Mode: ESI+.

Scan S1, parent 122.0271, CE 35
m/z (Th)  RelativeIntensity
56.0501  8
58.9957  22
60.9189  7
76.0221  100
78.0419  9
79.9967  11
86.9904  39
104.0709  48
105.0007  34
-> Tentatively Cysteine, NC(CS)C(=O)O (C3H7NO2S, [M+H]+). Class: Carboxylic acids and derivatives. The spectrum may be mixed. RT 573 s.
Chance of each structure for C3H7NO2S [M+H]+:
56% Cysteine, NC(CS)C(=O)O
44% other
Peaks:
56.0501 C3H6N+ (loss of H2O2S)
58.9957 C2H3S+ (loss of CH5NO2)
76.0221 C2H6NS+ (loss of CH2O2)
86.9904 C3H3OS+ (loss of H2O + NH3)
105.0007 C3H5O2S+ (loss of NH3)

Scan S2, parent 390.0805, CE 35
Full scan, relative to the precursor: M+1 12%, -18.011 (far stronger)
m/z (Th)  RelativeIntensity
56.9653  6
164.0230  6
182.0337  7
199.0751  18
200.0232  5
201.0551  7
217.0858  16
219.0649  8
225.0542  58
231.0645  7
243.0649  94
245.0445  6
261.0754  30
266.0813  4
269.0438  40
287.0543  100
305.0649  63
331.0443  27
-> Candidate ion formulas, none certain: C18H16NO9+ (86% of fragment height). Under C18H16NO9+: fragments: 331.0443 C16H11O8+, 305.0649 C15H13O7+, 287.0543 C15H11O6+, 269.0438 C15H9O5+, 266.0813 C16H12NO3+, 261.0754 C14H13O5+, 245.0445 C13H9O5+, 243.0649 C14H11O4+, 231.0645 C13H11O4+, 225.0542 C14H9O3+, 219.0649 C12H11O4+, 217.0858 C13H13O3+, 201.0551 C12H9O3+, 199.0751 C13H11O2+. RT 475 s.

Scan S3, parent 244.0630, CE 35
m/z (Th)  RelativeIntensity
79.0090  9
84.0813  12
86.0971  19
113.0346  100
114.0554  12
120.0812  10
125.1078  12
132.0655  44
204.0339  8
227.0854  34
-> Small ions: 132.0655 C5H10NO3+, 120.0812 C8H10N+, 114.0554 C5H8NO2+, 86.0971 C5H12N+, 84.0813 C5H10N+. RT 249 s.

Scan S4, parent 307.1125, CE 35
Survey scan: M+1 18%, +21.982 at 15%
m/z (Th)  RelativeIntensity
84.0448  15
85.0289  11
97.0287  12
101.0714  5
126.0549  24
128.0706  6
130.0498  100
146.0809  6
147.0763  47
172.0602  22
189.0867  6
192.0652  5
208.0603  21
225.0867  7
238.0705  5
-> C11H19N2O8+; most likely C11H18N2O8 as [M+H]+. No structure assigned. RT 436 s.
Peaks:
84.0448 C4H6NO+
85.0289 C4H5O2+
97.0287 C5H5O2+
101.0714 C4H9N2O+
126.0549 C6H8NO2+
128.0706 C6H10NO2+
130.0498 C5H8NO3+
146.0809 C6H12NO3+
147.0763 C5H11N2O3+
172.0602 C7H10NO4+
189.0867 C7H13N2O4+
192.0652 C10H10NO3+
208.0603 C10H10NO4+ (loss of CH9NO4)
225.0867 C10H13N2O4+ (loss of CH6O4)

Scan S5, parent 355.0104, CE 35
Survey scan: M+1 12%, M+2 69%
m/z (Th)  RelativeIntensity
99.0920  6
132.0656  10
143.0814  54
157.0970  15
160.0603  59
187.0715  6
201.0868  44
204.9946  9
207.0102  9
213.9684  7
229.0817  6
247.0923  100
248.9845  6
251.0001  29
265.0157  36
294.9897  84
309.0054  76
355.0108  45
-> Neutral losses: CH2O2 to 309.0054, C2H4O2 to 294.9897. Small ions: 143.0814 C6H11N2O2+, 132.0656 C5H10NO3+, 99.0920 C5H11N2+. RT 484 s.

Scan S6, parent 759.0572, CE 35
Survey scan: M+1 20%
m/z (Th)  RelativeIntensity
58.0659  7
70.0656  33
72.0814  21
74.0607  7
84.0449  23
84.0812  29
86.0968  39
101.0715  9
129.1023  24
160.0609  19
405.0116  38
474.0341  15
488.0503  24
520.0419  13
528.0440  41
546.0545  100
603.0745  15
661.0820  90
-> Neutral losses: H3PO4 to 661.0820. Small ions: 101.0715 C4H9N2O+, 86.0968 C5H12N+, 84.0812 C5H10N+, 84.0449 C4H6NO+, 74.0607 C3H8NO+, 72.0814 C4H10N+, 70.0656 C4H8N+, 58.0659 C3H8N+. RT 548 s.

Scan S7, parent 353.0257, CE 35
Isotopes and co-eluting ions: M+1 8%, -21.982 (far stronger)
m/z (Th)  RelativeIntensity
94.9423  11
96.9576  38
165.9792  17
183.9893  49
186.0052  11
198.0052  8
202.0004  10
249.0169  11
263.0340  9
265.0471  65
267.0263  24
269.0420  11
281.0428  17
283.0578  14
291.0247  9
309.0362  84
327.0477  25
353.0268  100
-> Reads as calcium adduct ion (CaC10H14N2O8Na+). RT 533 s.

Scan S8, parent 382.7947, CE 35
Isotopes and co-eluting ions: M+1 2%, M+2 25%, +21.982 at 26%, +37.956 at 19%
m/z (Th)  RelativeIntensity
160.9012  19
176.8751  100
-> Reads as inorganic or metal-containing ion. RT 1027 s.

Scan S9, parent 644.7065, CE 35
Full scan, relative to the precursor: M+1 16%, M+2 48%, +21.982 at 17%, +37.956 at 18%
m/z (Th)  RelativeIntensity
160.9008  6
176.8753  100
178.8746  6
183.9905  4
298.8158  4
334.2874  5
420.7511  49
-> Reads as inorganic or metal-containing ion. RT 1033 s.

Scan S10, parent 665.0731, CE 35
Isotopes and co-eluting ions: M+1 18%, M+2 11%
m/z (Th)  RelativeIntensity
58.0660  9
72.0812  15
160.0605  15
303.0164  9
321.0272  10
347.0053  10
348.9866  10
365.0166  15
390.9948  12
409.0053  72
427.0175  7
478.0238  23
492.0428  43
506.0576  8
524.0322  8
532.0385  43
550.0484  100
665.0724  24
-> Small ions: 72.0812 C4H10N+, 58.0660 C3H8N+. RT 481 s.

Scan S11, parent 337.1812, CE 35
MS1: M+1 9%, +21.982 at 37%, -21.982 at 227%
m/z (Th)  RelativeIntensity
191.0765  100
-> Best ion formula, uncertain: C20H22FN4+. Some main peaks are unassigned, so the spectrum may be mixed. RT 738 s.

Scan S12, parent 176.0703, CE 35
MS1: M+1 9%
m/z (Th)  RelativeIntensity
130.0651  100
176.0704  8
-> C10H10NO2+; most likely C10H9NO2 as [M+H]+. No structure assigned. RT 224 s.
Chance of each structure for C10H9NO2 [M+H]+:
27% Indole-3-acetic acid, O=C(O)Cc1c[nH]c2ccccc12
73% other
Peaks:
130.0651 C9H8N+ (loss of CH2O2)
176.0704 C10H10NO2+ precursor

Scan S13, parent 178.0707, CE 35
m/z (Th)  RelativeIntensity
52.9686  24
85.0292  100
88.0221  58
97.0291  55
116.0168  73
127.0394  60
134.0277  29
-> Best ion formula, uncertain: C6H12NO5+. RT 378 s.

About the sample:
Organism: Mus musculus
Mass spectrometer: Thermo Q Exactive Orbitrap
Preparation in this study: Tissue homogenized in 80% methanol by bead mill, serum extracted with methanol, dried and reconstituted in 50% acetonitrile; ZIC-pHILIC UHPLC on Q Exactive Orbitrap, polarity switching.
Sample metadata: genotype: wild type dam; health: normal pregnancy (euglycemic); material: maternal serum; treatment: 13C-glucose infusion of dam for 3 hours; time: embryonic day 15
Study: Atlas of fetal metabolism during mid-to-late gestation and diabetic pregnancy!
